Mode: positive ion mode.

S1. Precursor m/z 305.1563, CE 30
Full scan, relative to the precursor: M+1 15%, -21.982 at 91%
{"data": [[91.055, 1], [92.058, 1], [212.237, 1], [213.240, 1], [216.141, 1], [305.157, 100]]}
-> The ion is C12H26NaO7+. This ion alone may not settle the call. Elutes at 0.9 min.

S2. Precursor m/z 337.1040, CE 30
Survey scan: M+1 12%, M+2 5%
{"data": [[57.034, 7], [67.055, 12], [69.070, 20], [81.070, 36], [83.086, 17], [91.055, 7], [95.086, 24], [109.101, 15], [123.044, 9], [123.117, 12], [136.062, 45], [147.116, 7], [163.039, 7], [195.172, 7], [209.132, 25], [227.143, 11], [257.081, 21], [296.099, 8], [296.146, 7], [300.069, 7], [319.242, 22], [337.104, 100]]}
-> Ion C15H22KO6+, likely [M+K]+ of C15H22O6; structure open. This ion alone may not settle the call. Elutes at 0.9 min.
Assigned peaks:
- 337.104 = C15H22KO6+ (precursor)
- 163.039 = C9H7O3+ (loss of C6H15KO3)
- 147.116 = C11H15+ (loss of C4H7KO6)
- 123.117 = C9H15+
- 123.044 = C7H7O2+
- 109.101 = C8H13+
- 95.086 = C7H11+
- 91.055 = C7H7+
- 83.086 = C6H11+
- 81.070 = C6H9+
- 69.070 = C5H9+
- 67.055 = C5H7+
- 57.034 = C3H5O+

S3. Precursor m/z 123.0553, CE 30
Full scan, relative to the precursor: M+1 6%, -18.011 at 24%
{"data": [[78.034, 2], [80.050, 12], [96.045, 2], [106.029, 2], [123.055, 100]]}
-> Likely Nicotinamide, NC(=O)c1cccnc1 or a close isomer (C6H6N2O, [M+H]+). Likely class: Pyridines and derivatives. Elutes at 0.9 min.
Chance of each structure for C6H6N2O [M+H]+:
- Nicotinamide, NC(=O)c1cccnc1 (0.45)
- none of these (0.55)
Assigned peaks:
- 123.055 = C6H7N2O+ (precursor)
- 106.029 = C6H4NO+ (loss of NH3)
- 96.045 = C5H6NO+ (loss of HCN)
- 80.050 = C5H6N+ (loss of HNCO)
- 78.034 = C5H4N+ (loss of CH3NO)

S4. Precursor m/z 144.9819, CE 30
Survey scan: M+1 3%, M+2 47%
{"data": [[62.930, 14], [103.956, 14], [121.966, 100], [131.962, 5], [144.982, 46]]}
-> Reads as inorganic or metal-containing ion. Elutes at 1.0 min.

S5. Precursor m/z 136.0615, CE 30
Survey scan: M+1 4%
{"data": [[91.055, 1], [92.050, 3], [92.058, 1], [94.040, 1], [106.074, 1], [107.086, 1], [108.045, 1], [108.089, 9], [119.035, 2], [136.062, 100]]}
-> The ion is C5H6N5+. Elutes at 1.0 min.

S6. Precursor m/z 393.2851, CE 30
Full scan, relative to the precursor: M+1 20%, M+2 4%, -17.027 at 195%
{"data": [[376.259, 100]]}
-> [M+NH4]+ of C21H33N3O3; best candidate, uncertain: CC(C)(C)C(=O)Nc1cc(NC(=O)C(C)(C)C)cc(NC(=O)C(C)(C)C)c1. Likely class: Benzene and substituted derivatives. This scan alone may not settle the call. Elutes at 1.0 min.
Chance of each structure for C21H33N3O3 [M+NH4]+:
- CC(C)(C)C(=O)Nc1cc(NC(=O)C(C)(C)C)cc(NC(=O)C(C)(C)C)c1 (0.55)
- none of these (0.45)
Assigned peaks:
- 376.259 = C21H34N3O3+ (loss of NH3)

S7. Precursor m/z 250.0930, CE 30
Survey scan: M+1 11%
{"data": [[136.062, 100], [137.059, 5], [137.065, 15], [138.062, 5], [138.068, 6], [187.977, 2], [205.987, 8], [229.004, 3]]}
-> The ion is C10H12N5O3+. Elutes at 1.0 min.
Chance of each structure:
- Adenosine, Nc1ncnc2c1ncn2C1OC(CO)C(O)C1O as [M+H-H2O]+ (0.30)
- Nc1ncnc2c1ncn2C1OC(CO)C=C1O as [M+H]+ (0.06)
- Nc1ncnc2c1ncn2C1C=C(O)C(CO)O1 as [M+H]+ (in silico) (0.04)
- none of these (0.60)
Assigned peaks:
- 136.062 = C5H6N5+ (loss of C5H6O3)

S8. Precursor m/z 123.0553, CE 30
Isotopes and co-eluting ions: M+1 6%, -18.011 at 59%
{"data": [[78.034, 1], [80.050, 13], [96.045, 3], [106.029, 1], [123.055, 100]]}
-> Likely Nicotinamide, NC(=O)c1cccnc1 or a close isomer (C6H6N2O, [M+H]+). Likely class: Pyridines and derivatives. Elutes at 1.0 min.
Chance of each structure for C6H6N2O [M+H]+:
- Nicotinamide, NC(=O)c1cccnc1 (0.45)
- none of these (0.55)
Assigned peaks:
- 123.055 = C6H7N2O+ (precursor)
- 106.029 = C6H4NO+ (loss of NH3)
- 96.045 = C5H6NO+ (loss of HCN)
- 80.050 = C5H6N+ (loss of HNCO)
- 78.034 = C5H4N+ (loss of CH3NO)

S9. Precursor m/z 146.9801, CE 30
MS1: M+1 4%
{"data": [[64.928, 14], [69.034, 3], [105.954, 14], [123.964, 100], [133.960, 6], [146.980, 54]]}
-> Reads as magnesium adduct ion (MgC2H4N2O2Cl+). Elutes at 1.0 min.

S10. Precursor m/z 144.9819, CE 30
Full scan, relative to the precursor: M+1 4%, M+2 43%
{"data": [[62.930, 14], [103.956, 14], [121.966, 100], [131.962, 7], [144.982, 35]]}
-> Reads as inorganic or metal-containing ion. Elutes at 1.0 min.

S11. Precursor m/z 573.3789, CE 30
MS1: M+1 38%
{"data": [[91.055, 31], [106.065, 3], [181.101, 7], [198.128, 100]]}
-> By mass alone: 91.055 C7H7+. Formula candidates: C35H49N4O3+ (95% of fragment height). Elutes at 1.0 min.

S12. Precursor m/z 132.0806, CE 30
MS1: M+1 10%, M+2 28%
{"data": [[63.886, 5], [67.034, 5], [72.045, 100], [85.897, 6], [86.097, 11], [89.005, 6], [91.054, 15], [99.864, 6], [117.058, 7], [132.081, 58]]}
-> Best ion formula, uncertain: C9H10N+. Elutes at 1.0 min.

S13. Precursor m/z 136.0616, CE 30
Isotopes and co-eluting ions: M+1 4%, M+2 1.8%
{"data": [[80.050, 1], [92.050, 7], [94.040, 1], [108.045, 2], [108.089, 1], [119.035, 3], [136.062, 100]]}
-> The ion is C5H6N5+. Elutes at 1.0 min.

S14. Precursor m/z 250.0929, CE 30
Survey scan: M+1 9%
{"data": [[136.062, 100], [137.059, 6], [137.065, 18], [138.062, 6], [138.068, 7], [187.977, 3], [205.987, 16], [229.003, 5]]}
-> The ion is C10H12N5O3+. Elutes at 1.0 min.
Chance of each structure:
- Adenosine, Nc1ncnc2c1ncn2C1OC(CO)C(O)C1O as [M+H-H2O]+ (0.30)
- Nc1ncnc2c1ncn2C1OC(CO)C=C1O as [M+H]+ (0.06)
- Nc1ncnc2c1ncn2C1C=C(O)C(CO)O1 as [M+H]+ (in silico) (0.04)
- none of these (0.60)
Assigned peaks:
- 136.062 = C5H6N5+ (loss of C5H6O3)

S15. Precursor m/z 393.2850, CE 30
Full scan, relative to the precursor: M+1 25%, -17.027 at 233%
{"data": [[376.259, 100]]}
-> [M+NH4]+ of C21H33N3O3; best candidate, uncertain: CC(C)(C)C(=O)Nc1cc(NC(=O)C(C)(C)C)cc(NC(=O)C(C)(C)C)c1. Likely class: Benzene and substituted derivatives. This scan alone may not settle the call. Elutes at 1.0 min.
Chance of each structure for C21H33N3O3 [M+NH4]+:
- CC(C)(C)C(=O)Nc1cc(NC(=O)C(C)(C)C)cc(NC(=O)C(C)(C)C)c1 (0.55)
- none of these (0.45)
Assigned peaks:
- 376.259 = C21H34N3O3+ (loss of NH3)

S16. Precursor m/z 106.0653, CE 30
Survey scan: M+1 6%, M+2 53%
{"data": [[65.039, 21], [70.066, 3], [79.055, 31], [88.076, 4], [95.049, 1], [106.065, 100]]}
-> Best ion formula, uncertain: C7H8N+. Elutes at 1.0 min.
Assigned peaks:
- 106.065 = C7H8N+ (precursor)
- 79.055 = C6H7+ (loss of HCN)
- 65.039 = C5H5+ (loss of C2H3N)

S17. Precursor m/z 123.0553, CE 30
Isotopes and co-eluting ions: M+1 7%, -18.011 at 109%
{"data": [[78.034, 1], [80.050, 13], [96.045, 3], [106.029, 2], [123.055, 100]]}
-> Likely Nicotinamide, NC(=O)c1cccnc1 or a close isomer (C6H6N2O, [M+H]+). Likely class: Pyridines and derivatives. Elutes at 1.1 min.
Chance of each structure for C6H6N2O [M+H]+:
- Nicotinamide, NC(=O)c1cccnc1 (0.45)
- none of these (0.55)
Assigned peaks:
- 123.055 = C6H7N2O+ (precursor)
- 106.029 = C6H4NO+ (loss of NH3)
- 96.045 = C5H6NO+ (loss of HCN)
- 80.050 = C5H6N+ (loss of HNCO)
- 78.034 = C5H4N+ (loss of CH3NO)

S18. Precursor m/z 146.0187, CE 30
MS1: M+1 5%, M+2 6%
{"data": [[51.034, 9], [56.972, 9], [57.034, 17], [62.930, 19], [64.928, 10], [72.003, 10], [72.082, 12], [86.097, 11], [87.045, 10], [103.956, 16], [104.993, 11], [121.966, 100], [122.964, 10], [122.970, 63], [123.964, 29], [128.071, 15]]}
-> Unknown. Elutes at 1.1 min.

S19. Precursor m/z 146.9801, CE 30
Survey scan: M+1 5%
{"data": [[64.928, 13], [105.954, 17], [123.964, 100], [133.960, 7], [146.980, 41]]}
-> Reads as magnesium adduct ion (MgC2H4N2O2Cl+). Elutes at 1.1 min.

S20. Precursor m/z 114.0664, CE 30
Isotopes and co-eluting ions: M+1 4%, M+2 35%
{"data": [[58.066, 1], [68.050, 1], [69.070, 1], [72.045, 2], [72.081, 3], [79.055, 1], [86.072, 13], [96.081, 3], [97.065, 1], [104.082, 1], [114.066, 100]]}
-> Tentatively Creatinine, CN1CC(=O)NC1=N or a related isomer (C4H7N3O, [M+H]+). Likely class: Carboxylic acids and derivatives. Elutes at 1.1 min.
Chance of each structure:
- Creatinine, CN1CC(=O)NC1=N as [M+H]+ (0.26)
- Creatine, CN(CC(=O)O)C(=N)N as [M+H-H2O]+ (0.07)
- none of these (0.67)
Assigned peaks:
- 114.066 = C4H8N3O+ (precursor)
- 86.072 = C3H8N3+ (loss of CO)
- 72.045 = C3H6NO+ (loss of CH2N2)
- 58.066 = C3H8N+ (loss of CN2O)

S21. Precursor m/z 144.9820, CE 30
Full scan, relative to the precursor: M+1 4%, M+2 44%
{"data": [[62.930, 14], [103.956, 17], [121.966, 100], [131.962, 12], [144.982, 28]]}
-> Reads as inorganic or metal-containing ion. Elutes at 1.1 min.

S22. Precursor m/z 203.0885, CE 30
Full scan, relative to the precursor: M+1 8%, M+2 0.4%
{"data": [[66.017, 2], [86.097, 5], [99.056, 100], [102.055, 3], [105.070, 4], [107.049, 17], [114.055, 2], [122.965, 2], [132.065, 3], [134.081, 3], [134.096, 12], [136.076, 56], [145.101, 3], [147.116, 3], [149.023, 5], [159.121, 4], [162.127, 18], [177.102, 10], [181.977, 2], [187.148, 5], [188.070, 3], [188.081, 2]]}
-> The ion is C7H16NaO5+. This ion alone may not settle the call. Much of the strong signal is not assigned to this ion. Elutes at 1.1 min.

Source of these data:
Organism or sample type: Mus musculus
Acquired on: Thermo Q Exactive HF-X Orbitrap
Method: HILIC positive mode
Genotype: wild type
Treatment: fed (control)
Material: Liver
Extract: acetonitrile/methanol/water 4/4/2
Project: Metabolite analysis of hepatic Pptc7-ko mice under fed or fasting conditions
